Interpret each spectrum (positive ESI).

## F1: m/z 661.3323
84.0804 4 C5H10N+
368.1221 5 C17H19N3NaO5+
405.2074 5
451.1960 4
465.1743 74 C22H26N4NaO6+ (C11H20N2O lost)
548.2482 46
578.2587 81
661.3315 100 C33H46N6NaO7+ (precursor)
Best ion formula, uncertain: C33H46N6NaO7+. RT 5.1 min.

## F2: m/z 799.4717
86.0963 7 C5H12N+
120.0805 10 C8H10N+
134.9104 4
147.0763 8 C5H11N2O3+
169.1334 12 C9H17N2O+
183.1486 7 C10H19N2O+
219.1497 13 C13H19N2O+
243.1338 8 C11H19N2O4+
244.1300 100
247.1447 13 C14H19N2O2+
310.2107 6
340.9521 6
344.1847 16 C20H26NO4+
345.1855 9
440.2525 24
521.6879 7
556.3486 8
571.5861 6
601.3390 26
Ion C40H63N8O9+, likely [M+H]+ of C40H62N8O9; structure open. A better scan would help confirm this. RT 5.2 min.

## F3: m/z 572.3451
86.0964 12 C5H12N+
98.0600 23 C5H8NO+
120.0807 25 C8H10N+
126.0549 13 C6H8NO2+
167.1178 7 C9H15N2O+
169.1336 86 C9H17N2O+
183.1492 48 C10H19N2O+
195.1125 7 C10H15N2O2+
197.1284 65 C10H17N2O2+
211.1443 27 C11H19N2O2+
217.1339 65 C13H17N2O+
231.1706 6 C11H23N2O3+
245.1287 52 C14H17N2O2+
263.1394 6 C14H19N2O3+
279.1709 24 C15H23N2O3+
294.1817 9 C15H24N3O3+
328.2232 38 C16H30N3O4+
342.1830 15 C21H26O4+•
360.1927 11
376.2236 50 C20H30N3O4+ (C10H16N2O2 lost)
441.2489 6 C24H33N4O4+ (C6H13NO2 lost)
473.2752 100 C25H37N4O5+ (C5H9NO lost)
572.3452 14 C30H46N5O6+ (precursor)
[M+H]+ of C30H45N5O6; a weak lead is CC(C)CC(NC(=O)C(Cc1ccccc1)NC(=O)C1CCCN1C(=O)C1CCCN1C(=O)C(N)C(C)C)C(=O)O or something close to it. Likely class: Polypeptides. RT 5.2 min.
Structure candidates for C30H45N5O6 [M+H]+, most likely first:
CC(C)CC(NC(=O)C(Cc1ccccc1)NC(=O)C1CCCN1C(=O)C1CCCN1C(=O)C(N)C(C)C)C(=O)O 0.55
CCC(C)C(NC(=O)C(Cc1ccccc1)NC(=O)C1CCCN1C(=O)C1CCCN1C(=O)C(N)C(C)C)C(=O)O (in silico) 0.05
other 0.40

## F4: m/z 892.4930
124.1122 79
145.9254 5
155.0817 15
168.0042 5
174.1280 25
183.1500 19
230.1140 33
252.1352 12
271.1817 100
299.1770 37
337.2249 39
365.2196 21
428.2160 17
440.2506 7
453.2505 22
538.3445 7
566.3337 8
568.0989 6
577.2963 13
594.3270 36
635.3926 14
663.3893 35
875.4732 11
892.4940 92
Fragments with one fitting formula: 174.1280 C12H16N+, 155.0817 C7H11N2O2+, 124.1122 C8H14N+. RT 5.3 min.

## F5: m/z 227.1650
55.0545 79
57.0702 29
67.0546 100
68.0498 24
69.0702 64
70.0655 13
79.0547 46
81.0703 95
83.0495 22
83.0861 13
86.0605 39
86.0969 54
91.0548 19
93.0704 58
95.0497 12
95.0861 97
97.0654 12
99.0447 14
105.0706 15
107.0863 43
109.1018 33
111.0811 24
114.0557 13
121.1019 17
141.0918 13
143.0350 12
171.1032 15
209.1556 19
Precursor loses C4H8 to 171.1032. Fragments with one fitting formula: 99.0447 C5H7O2+, 97.0654 C6H9O+, 95.0861 C7H11+, 95.0497 C6H7O+, 93.0704 C7H9+, 83.0861 C6H11+, 83.0495 C5H7O+, 81.0703 C6H9+, 79.0547 C6H7+, 69.0702 C5H9+, 67.0546 C5H7+, 57.0702 C4H9+, 55.0545 C4H7+. RT 5.3 min.

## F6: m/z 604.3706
86.0969 14 C5H12N+
120.0819 5
136.0768 16
138.0607 5
183.1507 81
198.9525 5
211.1459 47
229.1551 12 C11H21N2O3+
235.1474 14 C18H19+
245.1885 18 C15H23N3+•
263.1429 6 C19H19O+
342.2422 100 C22H32NO2+
423.6571 6
585.0236 6
Ion C31H50N5O7+, likely [M+H]+ of C31H49N5O7; structure open. Likely class: Polypeptides. A better scan would help confirm this. RT 5.3 min.

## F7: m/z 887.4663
116.0704 4 C5H10NO2+
120.0808 12 C8H10N+
127.0866 8 C6H11N2O+
136.0756 10 C8H10NO+
155.0816 29 C7H11N2O2+
183.1496 42 C10H19N2O+
211.1442 7 C11H19N2O2+
217.1344 7 C13H17N2O+
229.1548 3 C11H21N2O3+
233.1291 20 C13H17N2O2+
239.9675 3
240.1712 6 C12H22N3O2+
245.1288 6 C14H17N2O2+
252.1357 16 C14H20O4+•
261.1244 11
268.1647 6 C13H22N3O3+
337.2247 68
365.2198 63 C19H25N8+
390.1833 8
480.2834 49
484.2886 4
512.2883 7
562.2705 4 C35H36N3O4+
627.3554 7
744.4068 8 C40H54N7O7+ (C6H9NO3 lost)
772.4014 13 C41H54N7O8+ (C5H9NO2 lost)
788.4802 6
887.4666 100 C46H63N8O10+ (precursor)
Ion C46H63N8O10+, likely [M+H]+ of C46H62N8O10; structure open. Likely class: Carboxylic acids and derivatives. RT 5.3 min.
Structure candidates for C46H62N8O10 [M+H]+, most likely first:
CCC(C)C(NC(=O)C1CCCN1C(=O)CNC(=O)C1CCCN1C(=O)C(Cc1ccccc1)NC(=O)C1CCCN1C(=O)C(N)Cc1ccc(O)cc1)C(=O)N1CCCC1C(=O)O 0.30
CC(C)CC(NC(=O)C1CCCN1C(=O)CNC(=O)C1CCCN1C(=O)C(Cc1ccccc1)NC(=O)C1CCCN1C(=O)C(N)Cc1ccc(O)cc1)C(=O)N1CCCC1C(=O)O (in silico) 0.03
other 0.67

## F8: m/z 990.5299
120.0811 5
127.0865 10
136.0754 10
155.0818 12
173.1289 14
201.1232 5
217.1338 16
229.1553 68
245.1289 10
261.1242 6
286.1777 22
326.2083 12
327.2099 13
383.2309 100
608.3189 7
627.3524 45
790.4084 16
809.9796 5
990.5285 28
Fragments with one fitting formula: 155.0818 C7H11N2O2+, 136.0754 C8H10NO+, 127.0865 C6H11N2O+, 120.0811 C8H10N+. RT 5.5 min.

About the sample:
Sample origin: Escherichia coli
Acquired on: Orbitrap ID-X
Sample metadata: method: Orbitrap ID-X LC-MS/MS; medium: LB; extract: methanol pellet extraction
Study: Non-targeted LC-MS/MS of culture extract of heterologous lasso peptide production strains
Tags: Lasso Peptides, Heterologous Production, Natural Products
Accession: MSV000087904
